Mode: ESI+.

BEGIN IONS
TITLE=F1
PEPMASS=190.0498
115.054 29
116.051 117
144.043 269 C9H6NO+ (loss of CH2O2)
162.054 999 C9H8NO2+ (loss of CO)
163.061 91
172.037 28
END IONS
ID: Tentative composition C10H8NO3+. This spectrum alone may not be enough to confirm it. Confidence 0.76. Retention time: 1.1 min.
Ranked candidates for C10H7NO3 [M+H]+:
Kynurenic acid, O=C(O)c1cc(=O)c2ccccc2[nH]1 0.22
8-hydroxy-2-quinolinecarboxylic acid, O=C(O)c1ccc2cccc(O)c2n1 0.07
something else 0.71

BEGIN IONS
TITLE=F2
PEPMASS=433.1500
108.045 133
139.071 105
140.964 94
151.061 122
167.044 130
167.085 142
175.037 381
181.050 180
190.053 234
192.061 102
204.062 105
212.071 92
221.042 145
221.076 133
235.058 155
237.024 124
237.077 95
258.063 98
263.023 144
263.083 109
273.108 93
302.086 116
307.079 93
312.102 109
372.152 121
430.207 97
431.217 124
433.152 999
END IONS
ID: Formula: undetermined. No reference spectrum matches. Retention time: 1.3 min.

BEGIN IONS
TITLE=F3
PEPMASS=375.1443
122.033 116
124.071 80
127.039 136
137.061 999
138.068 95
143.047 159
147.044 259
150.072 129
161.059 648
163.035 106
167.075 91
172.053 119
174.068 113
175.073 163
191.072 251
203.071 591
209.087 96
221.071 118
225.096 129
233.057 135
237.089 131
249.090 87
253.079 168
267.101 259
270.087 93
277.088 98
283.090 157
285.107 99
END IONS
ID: Ion C20H23O7+, likely [M+H]+ of C20H22O7; structure open. Retention time: 1.3 min.

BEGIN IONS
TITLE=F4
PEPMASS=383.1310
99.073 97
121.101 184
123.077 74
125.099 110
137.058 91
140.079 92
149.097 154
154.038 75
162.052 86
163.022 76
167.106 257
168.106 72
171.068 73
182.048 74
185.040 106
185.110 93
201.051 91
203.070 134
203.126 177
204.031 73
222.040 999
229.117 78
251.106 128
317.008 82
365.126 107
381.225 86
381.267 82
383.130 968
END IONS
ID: Fragments with one fitting formula: 149.097 C10H13O+, 121.101 C9H13+. Formula: undetermined. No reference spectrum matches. Retention time: 1.3 min.

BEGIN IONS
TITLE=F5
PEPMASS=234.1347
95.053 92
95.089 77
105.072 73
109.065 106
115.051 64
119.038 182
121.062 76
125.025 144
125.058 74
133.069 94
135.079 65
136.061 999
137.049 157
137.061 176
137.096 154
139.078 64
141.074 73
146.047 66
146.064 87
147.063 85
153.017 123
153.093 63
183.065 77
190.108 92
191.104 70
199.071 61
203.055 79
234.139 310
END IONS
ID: Ranked ion formulas (unconfirmed): C10H20NO5+ (score 0.13, explains 34%). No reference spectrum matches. Retention time: 1.4 min.

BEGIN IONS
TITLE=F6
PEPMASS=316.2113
97.034 43
116.078 46
123.116 46 C9H15+ (loss of C7H15NO5)
126.035 70
141.051 72
151.090 43
153.020 322
154.020 66
159.065 113 C7H11O4+ (loss of C9H19NO)
167.068 44
169.087 171
176.091 282 C7H14NO4+ (loss of C9H16O)
183.099 66
185.044 115
199.181 46
208.975 58
216.123 999 C10H18NO4+ (loss of C6H12O)
217.124 165
224.948 47
226.984 75
237.034 43
244.996 112
258.785 48
265.012 47
277.028 78
284.969 44
314.168 49
316.211 831 precursor
END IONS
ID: Tentative composition C16H30NO5+. Confidence 0.61. Retention time: 1.4 min.
Ranked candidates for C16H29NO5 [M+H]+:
C=C(CC(=O)OC)OOCCN1C(C)(C)CC(O)CC1(C)C 0.13
COC(=O)CCC(=O)OCCN1C(C)(C)CC(O)CC1(C)C 0.12
something else 0.75

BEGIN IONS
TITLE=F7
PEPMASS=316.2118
97.073 72
102.094 108
106.065 79 C7H8N+
109.065 97 C7H9O+
119.084 70
121.064 132 C8H9O+ (loss of C8H21NO4)
125.062 97
125.098 78
126.057 111
130.065 74 C9H8N+ (loss of C7H22O5)
135.048 107
144.064 83
153.021 200
153.065 82
159.003 78
159.045 70
159.067 423 C10H9NO+•
169.084 452
173.129 78
176.091 316 C7H14NO4+ (loss of C9H16O)
189.052 83
195.085 95
197.082 107
210.119 86
216.122 999 C10H18NO4+ (loss of C6H12O)
233.076 73
273.084 79
316.209 379 precursor
END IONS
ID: Ion C16H30NO5+, likely [M+H]+ of C16H29NO5; structure open. Confidence 0.70. Retention time: 1.5 min.
Ranked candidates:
COC(=O)CCC(=O)OCCN1C(C)(C)CC(O)CC1(C)C as [M+H]+ 0.19
C=C(CC(=O)OC)OOCCN1C(C)(C)CC(O)CC1(C)C as [M+H]+ 0.11
Artemether, COC1OC2OC3(C)CCC4C(C)CCC(C1C)C24OO3 as [M+NH4]+ 0.04
COC(=O)CCC(=O)OCCN1C(C)(C)CCC(O)C1(C)C as [M+H]+ 0.03
something else 0.63

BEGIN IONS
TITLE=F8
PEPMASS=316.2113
97.066 25
99.044 36
102.092 192
115.036 92
121.062 56
123.117 79 C9H15+ (loss of C7H15NO5)
125.056 25
127.038 37
136.057 24
142.898 24
144.065 60 C6H10NO3+ (loss of C10H20O2)
151.042 29
153.019 165 C7H5O4+ (loss of C9H25NO)
155.069 25
159.065 320 C7H11O4+ (loss of C9H19NO)
165.075 26
169.013 30
169.084 317
173.128 34
176.090 203
199.008 26
202.048 26
216.123 999 C10H18NO4+ (loss of C6H12O)
217.125 182
279.094 27
296.177 30
309.061 25
316.211 227 precursor
END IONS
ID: Tentatively COC(=O)CCC(=O)OCCN1C(C)(C)CC(O)CC1(C)C (C16H29NO5, [M+H]+). A better scan would help confirm this. Confidence 0.67. Retention time: 1.6 min.
Ranked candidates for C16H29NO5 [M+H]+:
COC(=O)CCC(=O)OCCN1C(C)(C)CC(O)CC1(C)C 0.67
C=C(CC(=O)OC)OOCCN1C(C)(C)CC(O)CC1(C)C 0.03
something else 0.30

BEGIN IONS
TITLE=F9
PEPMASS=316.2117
99.044 36
102.091 86 C5H12NO+
115.039 153 C5H7O3+
144.064 23
149.054 20
153.017 47 C7H5O4+ (loss of C9H25NO)
159.064 375 C7H11O4+ (loss of C9H19NO)
160.074 21
169.082 174
176.092 120 C7H14NO4+ (loss of C9H16O)
184.167 21
216.123 999 C10H18NO4+ (loss of C6H12O)
217.123 132 C14H17O2+ (loss of C2H13NO3)
242.140 20
316.210 313 precursor
END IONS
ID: Tentatively COC(=O)CCC(=O)OCCN1C(C)(C)CC(O)CC1(C)C (C16H29NO5, [M+H]+). Confidence 0.70. Retention time: 1.6 min.
Ranked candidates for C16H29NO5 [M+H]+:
COC(=O)CCC(=O)OCCN1C(C)(C)CC(O)CC1(C)C 0.70
C=C(CC(=O)OC)OOCCN1C(C)(C)CC(O)CC1(C)C 0.03
something else 0.27

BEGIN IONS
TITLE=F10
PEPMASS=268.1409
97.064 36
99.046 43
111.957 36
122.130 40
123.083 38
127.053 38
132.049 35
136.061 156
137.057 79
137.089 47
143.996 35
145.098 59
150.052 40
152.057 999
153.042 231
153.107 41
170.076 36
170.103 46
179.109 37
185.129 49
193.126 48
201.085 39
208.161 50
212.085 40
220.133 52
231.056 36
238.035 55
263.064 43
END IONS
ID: Formula: undetermined. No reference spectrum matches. Retention time: 1.7 min.

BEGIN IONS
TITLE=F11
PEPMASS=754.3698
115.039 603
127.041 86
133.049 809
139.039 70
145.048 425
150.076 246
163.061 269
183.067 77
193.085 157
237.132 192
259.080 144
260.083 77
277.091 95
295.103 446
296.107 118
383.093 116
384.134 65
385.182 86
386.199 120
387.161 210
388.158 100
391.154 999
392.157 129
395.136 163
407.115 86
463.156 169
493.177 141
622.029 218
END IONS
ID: Fragments with one fitting formula: 115.039 C5H7O3+. Formula: undetermined. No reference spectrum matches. Retention time: 1.9 min.

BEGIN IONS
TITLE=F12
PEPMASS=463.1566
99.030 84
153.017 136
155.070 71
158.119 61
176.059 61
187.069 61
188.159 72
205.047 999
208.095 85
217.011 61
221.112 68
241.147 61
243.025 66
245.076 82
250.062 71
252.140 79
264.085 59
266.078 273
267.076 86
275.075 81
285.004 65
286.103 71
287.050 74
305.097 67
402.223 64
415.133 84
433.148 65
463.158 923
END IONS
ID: Formula: undetermined. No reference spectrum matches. Retention time: 2.2 min.

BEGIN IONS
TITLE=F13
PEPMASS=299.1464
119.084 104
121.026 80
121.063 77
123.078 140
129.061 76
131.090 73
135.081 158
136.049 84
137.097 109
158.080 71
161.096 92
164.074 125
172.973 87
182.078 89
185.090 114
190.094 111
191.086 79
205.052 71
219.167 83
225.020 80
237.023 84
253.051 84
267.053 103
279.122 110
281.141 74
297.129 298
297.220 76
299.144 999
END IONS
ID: Precursor loses C6H12O6 to 119.084. Fragments with one fitting formula: 137.097 C9H13O+, 135.081 C9H11O+. Formula: undetermined. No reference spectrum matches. Retention time: 2.2 min.

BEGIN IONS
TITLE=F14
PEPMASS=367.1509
105.071 60
123.117 70 C9H15+
136.074 64
153.131 51
164.071 45 C9H10NO2+
177.051 63 C5H9N2O5+ (loss of C12H14O2)
201.101 64 C12H13N2O+ (loss of C5H10O6)
215.119 102
226.090 54
228.087 58 C10H14NO5+ (loss of C7H9NO2)
229.098 369
230.095 62
243.112 299 C14H15N2O2+ (loss of C3H8O5)
244.116 68
245.091 263 C13H13N2O3+ (loss of C4H10O4)
253.096 55 C15H13N2O2+ (loss of C2H10O5)
254.083 62
257.091 271 C14H13N2O3+ (loss of C3H10O4)
259.102 47
271.107 999 C15H15N2O3+ (loss of C2H8O4)
272.109 157
281.095 136
281.147 70
282.097 47
287.098 258 C12H17NO7+•
288.104 87
299.102 110 C16H15N2O4+ (loss of CH8O3)
317.112 65 C16H17N2O5+ (loss of CH6O2)
END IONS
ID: Ion C17H23N2O7+, likely [M+H]+ of C17H22N2O7; structure open. Confidence 0.78. Retention time: 2.3 min.

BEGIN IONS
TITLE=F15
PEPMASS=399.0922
95.086 122 C7H11+
109.027 122 C6H5O2+
121.104 245
123.079 114 C8H11O+
123.118 112
133.104 119
135.078 170
146.059 104
151.039 432 C8H7O3+
153.022 106
163.038 429 C9H7O3+
177.054 112 C10H9O3+
181.047 150
189.055 223 C11H9O3+
193.050 999 C10H9O4+
194.056 121
195.102 129 C11H15O3+
203.073 416
217.047 312
231.065 122 C13H11O4+ (loss of C4H8O7)
253.034 107 C11H9O7+ (loss of C6H10O4)
259.058 567 C14H11O5+ (loss of C3H8O6)
265.041 112
277.079 105
279.051 390 C13H11O7+ (loss of C4H8O4)
335.252 174
363.214 125
397.255 571
END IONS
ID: Tentative composition C17H19O11+. Confidence 0.59. Retention time: 4.1 min.

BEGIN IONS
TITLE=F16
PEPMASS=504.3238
263.046 136 C13H12O4P+
319.109 406 C17H20O4P+ (loss of C12H27N)
320.112 67
337.119 23
375.171 999 C21H28O4P+ (loss of C8H19N)
376.175 219
377.179 30
393.183 43
431.235 263 C25H36O4P+ (loss of C4H11N)
432.238 71
487.297 68 C29H44O4P+ (loss of NH3)
488.300 23
END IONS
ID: Tentatively CC(C)(C)c1cc2c(c(C(C)(C)C)c1)OP(=O)(O)Oc1c(cc(C(C)(C)C)cc1C(C)(C)C)C2 (C29H43O4P, [M+NH4]+). Confidence 0.61. Retention time: 6.8 min.
Ranked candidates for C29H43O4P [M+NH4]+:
CC(C)(C)c1cc2c(c(C(C)(C)C)c1)OP(=O)(O)Oc1c(cc(C(C)(C)C)cc1C(C)(C)C)C2 0.61
something else 0.39

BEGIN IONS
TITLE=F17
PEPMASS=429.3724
125.060 34
137.094 71
147.119 37
149.095 236 C10H13O+
151.072 60
163.108 83
165.091 999 C10H13O2+
167.072 36
168.069 36
173.128 59
175.111 67 C12H15O+
177.088 140
179.114 41
187.107 88
189.129 65
191.105 141
191.146 35
192.110 37
200.120 45
205.123 227 C13H17O2+
219.136 109
220.138 43
233.154 55 C15H21O2+ (loss of C14H28)
247.173 39
248.171 37
373.318 41
401.336 36
429.374 105 precursor
END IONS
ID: Composition C29H49O2+; not identified further. A better scan would help confirm this. Confidence 0.97. Retention time: 9.5 min.

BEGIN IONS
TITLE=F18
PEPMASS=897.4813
111.119 47
143.106 47 C8H15O2+
157.124 46
163.110 344
219.173 161 C15H23O+
231.100 46 C14H15O3+
313.277 44
379.156 40
389.178 41 C18H29O9+
415.170 205 C30H23O2+
416.191 55
471.228 49
527.316 43 C35H43O4+
563.228 999 C32H35O9+
564.232 196
564.315 42
565.161 39
565.229 90 C28H37O12+
593.273 41 C34H41O9+
619.292 759 C36H43O9+
620.298 209 C36H44O9+•
621.303 73
675.361 237
676.363 115
676.409 43
711.273 46
729.308 51
731.419 76 C44H59O9+ (loss of C9H10O3)
END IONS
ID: Tentative composition C53H69O12+. Confidence 0.57. Retention time: 9.7 min.
Ranked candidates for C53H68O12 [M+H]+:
CC(C)(C)c1cc(CCC(=O)OCC(COC(=O)CCc2ccc(O)cc2)(COC(=O)CCc2ccc(O)cc2)COC(=O)CCc2cc(C(C)(C)C)c(O)c(C(C)(C)C)c2)ccc1O (in silico) 0.14
something else 0.86

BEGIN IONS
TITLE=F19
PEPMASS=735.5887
149.127 82
159.115 94
161.101 81
233.128 183 C13H17N2O2+
240.194 77
245.231 81
279.133 462 C14H19N2O4+
280.136 140
297.138 178
335.275 111
363.258 134
391.260 999 C22H35N2O4+
392.264 259
393.232 81
409.268 613 C22H37N2O5+
410.282 154
411.345 107 C25H47O4+
493.392 76
521.388 856
522.400 134 C30H54N2O5+•
523.407 163 C30H55N2O5+
539.399 285
578.471 108
623.457 140
624.413 83
624.463 81
651.524 209 C42H69NO4+•
733.551 77
END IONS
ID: Tentative composition C43H79N2O7+. Confidence 0.59. Retention time: 10.0 min.

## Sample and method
Species: Acer (maple)
MS platform: maXis
Material: maple leaves
Extract: DCM:MeOH 2:1
Method: maXis Q-TOF, C18, positive ESI
Title: 3DAtta texana fungus garden
